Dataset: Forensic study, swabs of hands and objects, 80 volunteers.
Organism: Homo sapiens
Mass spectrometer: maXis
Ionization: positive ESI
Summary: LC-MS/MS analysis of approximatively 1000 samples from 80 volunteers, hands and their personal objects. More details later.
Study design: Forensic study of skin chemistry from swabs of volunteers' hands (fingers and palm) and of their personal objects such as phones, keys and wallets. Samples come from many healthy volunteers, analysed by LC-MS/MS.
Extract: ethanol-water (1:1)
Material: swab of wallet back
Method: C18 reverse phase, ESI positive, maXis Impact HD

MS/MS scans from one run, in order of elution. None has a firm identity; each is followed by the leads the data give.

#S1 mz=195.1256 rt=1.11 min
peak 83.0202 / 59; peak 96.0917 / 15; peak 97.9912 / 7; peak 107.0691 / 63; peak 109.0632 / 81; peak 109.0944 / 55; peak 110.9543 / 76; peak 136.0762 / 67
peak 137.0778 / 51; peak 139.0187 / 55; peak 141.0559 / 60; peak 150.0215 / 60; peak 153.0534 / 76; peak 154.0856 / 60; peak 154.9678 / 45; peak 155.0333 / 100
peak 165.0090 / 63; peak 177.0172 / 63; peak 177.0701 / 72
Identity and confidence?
Fragments with one fitting formula: 136.0762 C8H10NO+. Formula: undetermined. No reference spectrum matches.

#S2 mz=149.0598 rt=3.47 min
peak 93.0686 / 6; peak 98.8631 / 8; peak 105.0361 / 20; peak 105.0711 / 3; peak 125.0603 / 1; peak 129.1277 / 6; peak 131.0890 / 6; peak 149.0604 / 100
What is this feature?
Ion formula probably C9H9O2+.

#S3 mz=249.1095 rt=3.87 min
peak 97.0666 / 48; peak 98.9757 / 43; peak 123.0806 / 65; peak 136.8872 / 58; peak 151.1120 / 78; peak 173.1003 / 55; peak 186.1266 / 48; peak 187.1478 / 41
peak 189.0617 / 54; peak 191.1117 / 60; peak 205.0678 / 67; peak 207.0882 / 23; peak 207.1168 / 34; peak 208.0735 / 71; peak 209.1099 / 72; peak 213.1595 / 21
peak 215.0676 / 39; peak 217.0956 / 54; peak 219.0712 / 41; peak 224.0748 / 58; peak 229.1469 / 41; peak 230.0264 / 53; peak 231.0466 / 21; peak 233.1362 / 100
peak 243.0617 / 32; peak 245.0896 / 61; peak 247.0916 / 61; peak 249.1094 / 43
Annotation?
Fragments with one fitting formula: 151.1120 C10H15O+, 123.0806 C8H11O+. Formula: undetermined. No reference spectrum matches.
